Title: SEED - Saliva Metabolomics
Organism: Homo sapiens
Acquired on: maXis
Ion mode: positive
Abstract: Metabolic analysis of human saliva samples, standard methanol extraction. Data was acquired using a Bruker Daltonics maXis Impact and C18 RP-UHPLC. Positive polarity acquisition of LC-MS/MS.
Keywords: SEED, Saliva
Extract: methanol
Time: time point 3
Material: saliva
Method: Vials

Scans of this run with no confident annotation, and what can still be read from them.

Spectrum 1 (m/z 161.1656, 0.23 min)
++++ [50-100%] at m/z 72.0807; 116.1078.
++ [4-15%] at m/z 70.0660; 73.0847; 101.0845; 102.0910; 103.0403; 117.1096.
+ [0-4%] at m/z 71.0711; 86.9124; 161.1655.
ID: [M+H]+ of C8H20N2O; best candidate, uncertain: 2-[2-(dimethylamino)ethoxy]-N,N-dimethylethanamine, CN(C)CCOCCN(C)C. Likely class: Organonitrogen compounds. (p = 0.65).
Chance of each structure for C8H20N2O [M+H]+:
  2-[2-(dimethylamino)ethoxy]-N,N-dimethylethanamine, CN(C)CCOCCN(C)C (65%)
  none of these (35%)
Assigned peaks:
  m/z 161.1655 C8H21N2O+ (precursor)
  m/z 116.1078 C6H14NO+ (loss of C2H7N)
  m/z 102.0910 C5H12NO+ (loss of C3H9N)
  m/z 72.0807 C4H10N+ (loss of C4H11NO)
  m/z 70.0660 C4H8N+ (loss of C4H13NO)

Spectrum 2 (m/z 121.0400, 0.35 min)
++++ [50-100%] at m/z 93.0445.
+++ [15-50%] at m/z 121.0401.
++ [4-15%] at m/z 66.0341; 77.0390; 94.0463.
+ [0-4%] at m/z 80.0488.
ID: Likely formula C6H4N2O ([M+H]+, ion C6H5N2O+). (p = 0.77).
Assigned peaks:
  m/z 121.0401 C6H5N2O+ (precursor)
  m/z 93.0445 C5H5N2+ (loss of CO)
  m/z 66.0341 C4H4N+ (loss of C2HNO)

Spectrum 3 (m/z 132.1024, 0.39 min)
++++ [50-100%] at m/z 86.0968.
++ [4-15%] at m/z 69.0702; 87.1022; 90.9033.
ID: Likely Isoleucine, CCC(C)C(N)C(=O)O or a close isomer (C6H13NO2, [M+H]+). Likely class: Carboxylic acids and derivatives. (p = 0.83).
Chance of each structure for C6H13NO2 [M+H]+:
  Isoleucine, CCC(C)C(N)C(=O)O (83%)
  none of these (17%)
Assigned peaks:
  m/z 86.0968 C5H12N+ (loss of CH2O2)
  m/z 69.0702 C5H9+ (loss of CH5NO2)

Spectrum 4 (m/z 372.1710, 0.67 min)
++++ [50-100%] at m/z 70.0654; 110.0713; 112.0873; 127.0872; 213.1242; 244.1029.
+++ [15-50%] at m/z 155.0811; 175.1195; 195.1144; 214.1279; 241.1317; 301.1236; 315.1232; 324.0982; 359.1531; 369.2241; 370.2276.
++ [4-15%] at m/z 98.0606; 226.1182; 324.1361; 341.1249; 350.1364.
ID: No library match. No confident formula. Small ions: 70.0654 C4H8N+. Commonly read as 70.0654 (proline immonium), though other structures fit.

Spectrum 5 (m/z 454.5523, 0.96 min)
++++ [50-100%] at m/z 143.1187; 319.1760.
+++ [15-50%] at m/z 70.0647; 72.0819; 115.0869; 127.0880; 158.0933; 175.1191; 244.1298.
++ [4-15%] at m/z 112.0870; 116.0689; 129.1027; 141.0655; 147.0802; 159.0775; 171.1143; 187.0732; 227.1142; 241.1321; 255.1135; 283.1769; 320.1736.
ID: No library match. No confident formula. Small ions: 127.0880 C6H11N2O+, 115.0869 C5H11N2O+, 72.0819 C4H10N+, 70.0647 C4H8N+. Commonly read as 70.0647 (proline immonium), though other structures fit.

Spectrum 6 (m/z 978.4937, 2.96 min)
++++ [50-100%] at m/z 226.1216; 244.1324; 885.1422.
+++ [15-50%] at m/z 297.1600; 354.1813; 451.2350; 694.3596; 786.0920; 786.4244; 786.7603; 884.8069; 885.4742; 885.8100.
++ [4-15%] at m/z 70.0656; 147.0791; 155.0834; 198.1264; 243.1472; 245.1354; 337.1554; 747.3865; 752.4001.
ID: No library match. No confident formula. Small ions: 70.0656 C4H8N+.

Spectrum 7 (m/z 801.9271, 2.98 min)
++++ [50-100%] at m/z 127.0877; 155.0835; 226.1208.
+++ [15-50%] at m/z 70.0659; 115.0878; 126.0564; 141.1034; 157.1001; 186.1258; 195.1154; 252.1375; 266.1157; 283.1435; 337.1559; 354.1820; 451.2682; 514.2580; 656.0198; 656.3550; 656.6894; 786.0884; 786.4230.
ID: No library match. No confident formula. Small ions: 141.1034 C7H13N2O+, 127.0877 C6H11N2O+, 126.0564 C6H8NO2+, 115.0878 C5H11N2O+, 70.0659 C4H8N+. Commonly read as 70.0659 (proline immonium), though other structures fit.

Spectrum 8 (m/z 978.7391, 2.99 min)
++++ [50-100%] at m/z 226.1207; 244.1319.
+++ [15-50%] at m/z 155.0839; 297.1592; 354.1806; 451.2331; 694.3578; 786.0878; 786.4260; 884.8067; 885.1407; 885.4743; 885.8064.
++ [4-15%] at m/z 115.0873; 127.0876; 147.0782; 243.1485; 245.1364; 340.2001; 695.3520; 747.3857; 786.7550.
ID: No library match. No confident formula. Small ions: 127.0876 C6H11N2O+, 115.0873 C5H11N2O+.

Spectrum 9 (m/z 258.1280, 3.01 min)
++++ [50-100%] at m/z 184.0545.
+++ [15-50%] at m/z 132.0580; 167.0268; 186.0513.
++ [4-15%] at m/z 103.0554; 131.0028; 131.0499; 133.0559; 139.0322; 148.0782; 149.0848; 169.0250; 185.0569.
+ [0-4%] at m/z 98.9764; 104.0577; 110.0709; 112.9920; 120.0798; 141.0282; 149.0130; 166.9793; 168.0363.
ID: Tentative composition C13H21ClNO2+. A better scan would help confirm this. Much of the strong signal is not assigned to this ion.

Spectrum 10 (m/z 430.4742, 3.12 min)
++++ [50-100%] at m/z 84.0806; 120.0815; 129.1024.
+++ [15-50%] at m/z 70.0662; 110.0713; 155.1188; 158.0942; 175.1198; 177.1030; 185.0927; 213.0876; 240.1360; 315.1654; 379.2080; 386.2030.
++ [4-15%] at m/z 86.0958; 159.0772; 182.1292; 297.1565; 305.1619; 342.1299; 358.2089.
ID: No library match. No confident formula. Small ions: 120.0815 C8H10N+, 110.0713 C5H8N3+, 86.0958 C5H12N+, 84.0806 C5H10N+, 70.0662 C4H8N+. Commonly read as 120.0815 (phenylalanine immonium), 110.0713 (histidine immonium), 84.0806 (lysine or pipecolate immonium), though other structures fit.

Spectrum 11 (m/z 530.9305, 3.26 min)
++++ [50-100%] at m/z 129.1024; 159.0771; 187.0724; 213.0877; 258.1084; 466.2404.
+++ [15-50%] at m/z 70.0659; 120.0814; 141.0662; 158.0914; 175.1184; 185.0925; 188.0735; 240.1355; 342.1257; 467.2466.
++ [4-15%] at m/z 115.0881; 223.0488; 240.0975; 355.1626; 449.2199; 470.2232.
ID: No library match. No confident formula. Small ions: 141.0662 C6H9N2O2+, 120.0814 C8H10N+, 115.0881 C5H11N2O+, 70.0659 C4H8N+. Commonly read as 120.0814 (phenylalanine immonium), 70.0659 (proline immonium), though other structures fit.

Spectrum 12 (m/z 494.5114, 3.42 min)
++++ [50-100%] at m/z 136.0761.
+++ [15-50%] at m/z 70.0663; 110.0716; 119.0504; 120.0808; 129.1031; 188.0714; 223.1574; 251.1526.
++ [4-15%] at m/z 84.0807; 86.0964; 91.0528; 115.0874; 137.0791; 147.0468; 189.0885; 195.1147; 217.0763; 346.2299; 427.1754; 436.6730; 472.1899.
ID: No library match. No confident formula. Small ions: 120.0808 C8H10N+, 115.0874 C5H11N2O+, 86.0964 C5H12N+, 84.0807 C5H10N+, 70.0663 C4H8N+. Commonly read as 120.0808 (phenylalanine immonium), 70.0663 (proline immonium), though other structures fit.

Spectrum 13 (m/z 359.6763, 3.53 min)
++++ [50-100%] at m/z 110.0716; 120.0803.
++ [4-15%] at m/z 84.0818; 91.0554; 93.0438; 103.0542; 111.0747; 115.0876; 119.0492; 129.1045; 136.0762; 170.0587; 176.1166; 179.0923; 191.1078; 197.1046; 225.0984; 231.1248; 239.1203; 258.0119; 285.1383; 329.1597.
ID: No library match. No confident formula. Small ions: 115.0876 C5H11N2O+, 103.0542 C8H7+, 91.0554 C7H7+, 84.0818 C5H10N+.

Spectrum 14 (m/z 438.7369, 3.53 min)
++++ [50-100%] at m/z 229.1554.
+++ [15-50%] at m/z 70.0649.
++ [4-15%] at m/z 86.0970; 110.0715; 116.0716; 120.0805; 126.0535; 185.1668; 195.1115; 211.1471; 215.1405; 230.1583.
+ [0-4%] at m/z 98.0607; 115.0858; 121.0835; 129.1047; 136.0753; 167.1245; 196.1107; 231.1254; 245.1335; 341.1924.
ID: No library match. No confident formula. Small ions: 116.0716 C5H10NO2+, 86.0970 C5H12N+, 70.0649 C4H8N+. Commonly read as 70.0649 (proline immonium), though other structures fit.

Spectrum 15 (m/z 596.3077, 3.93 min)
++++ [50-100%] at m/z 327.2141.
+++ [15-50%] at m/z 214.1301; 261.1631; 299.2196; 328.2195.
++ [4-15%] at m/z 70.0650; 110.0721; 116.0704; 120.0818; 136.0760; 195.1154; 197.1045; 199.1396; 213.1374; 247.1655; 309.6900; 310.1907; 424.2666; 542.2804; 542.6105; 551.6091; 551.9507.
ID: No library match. No confident formula. Small ions: 120.0818 C8H10N+, 116.0704 C5H10NO2+, 70.0650 C4H8N+.

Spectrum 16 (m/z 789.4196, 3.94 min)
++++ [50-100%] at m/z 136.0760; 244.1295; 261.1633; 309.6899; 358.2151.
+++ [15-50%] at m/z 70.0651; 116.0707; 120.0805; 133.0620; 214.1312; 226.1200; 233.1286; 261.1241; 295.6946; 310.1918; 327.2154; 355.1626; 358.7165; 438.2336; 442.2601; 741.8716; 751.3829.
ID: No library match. No confident formula. Small ions: 116.0707 C5H10NO2+, 70.0651 C4H8N+. Commonly read as 70.0651 (proline immonium), though other structures fit.

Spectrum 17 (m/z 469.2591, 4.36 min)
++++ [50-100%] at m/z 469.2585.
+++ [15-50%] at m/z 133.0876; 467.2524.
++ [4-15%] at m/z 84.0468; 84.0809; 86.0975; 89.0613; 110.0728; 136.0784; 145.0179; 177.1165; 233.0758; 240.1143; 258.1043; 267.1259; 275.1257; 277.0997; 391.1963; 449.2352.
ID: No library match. No confident formula. Small ions: 86.0975 C5H12N+, 84.0809 C5H10N+. Commonly read as 86.0975 (leucine or isoleucine immonium), 84.0809 (lysine or pipecolate immonium), though other structures fit.

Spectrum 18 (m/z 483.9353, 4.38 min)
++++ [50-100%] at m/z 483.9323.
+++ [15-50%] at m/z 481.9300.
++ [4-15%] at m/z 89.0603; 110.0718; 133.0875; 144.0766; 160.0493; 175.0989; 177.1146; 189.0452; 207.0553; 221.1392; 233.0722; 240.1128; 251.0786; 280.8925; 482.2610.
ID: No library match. No confident formula. Small ions: 144.0766 C5H10N3O2+, 89.0603 C4H9O2+. Commonly read as 89.0603 (polyethylene glycol unit), though other structures fit.

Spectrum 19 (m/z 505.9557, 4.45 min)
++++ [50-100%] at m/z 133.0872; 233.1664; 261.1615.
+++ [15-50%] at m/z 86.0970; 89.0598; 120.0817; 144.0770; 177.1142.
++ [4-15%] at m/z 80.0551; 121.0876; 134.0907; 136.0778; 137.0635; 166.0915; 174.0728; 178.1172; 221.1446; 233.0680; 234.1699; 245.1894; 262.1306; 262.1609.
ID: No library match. No confident formula. Small ions: 133.0872 C6H13O3+, 120.0817 C8H10N+, 89.0598 C4H9O2+, 86.0970 C5H12N+. Commonly read as 133.0872 (polyethylene glycol unit), 120.0817 (phenylalanine immonium), 89.0598 (polyethylene glycol unit), though other structures fit.

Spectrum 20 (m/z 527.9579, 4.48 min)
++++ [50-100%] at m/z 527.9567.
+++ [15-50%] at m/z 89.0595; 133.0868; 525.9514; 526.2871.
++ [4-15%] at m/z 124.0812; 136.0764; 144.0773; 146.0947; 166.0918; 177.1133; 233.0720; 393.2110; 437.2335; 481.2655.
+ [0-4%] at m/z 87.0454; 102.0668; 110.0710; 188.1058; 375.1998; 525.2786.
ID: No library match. No confident formula. Small ions: 133.0868 C6H13O3+, 110.0710 C5H8N3+, 89.0595 C4H9O2+, 87.0454 C4H7O2+. Commonly read as 133.0868 (polyethylene glycol unit), 89.0595 (polyethylene glycol unit), though other structures fit.

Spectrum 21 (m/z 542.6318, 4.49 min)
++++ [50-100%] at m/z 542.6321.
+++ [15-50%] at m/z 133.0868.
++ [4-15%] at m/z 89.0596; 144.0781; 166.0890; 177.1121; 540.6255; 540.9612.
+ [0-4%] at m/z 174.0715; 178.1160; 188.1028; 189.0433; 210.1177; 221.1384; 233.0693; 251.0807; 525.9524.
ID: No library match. No confident formula. Small ions: 133.0868 C6H13O3+, 89.0596 C4H9O2+. Commonly read as 133.0868 (polyethylene glycol unit), 89.0596 (polyethylene glycol unit), though other structures fit.

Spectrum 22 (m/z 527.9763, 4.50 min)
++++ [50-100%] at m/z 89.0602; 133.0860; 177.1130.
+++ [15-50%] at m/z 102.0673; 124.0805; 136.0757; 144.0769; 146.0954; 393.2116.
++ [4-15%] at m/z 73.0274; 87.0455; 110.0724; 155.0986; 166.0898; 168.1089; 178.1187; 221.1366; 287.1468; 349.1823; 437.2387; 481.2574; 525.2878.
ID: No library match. No confident formula. Small ions: 89.0602 C4H9O2+. Commonly read as 89.0602 (polyethylene glycol unit), though other structures fit.
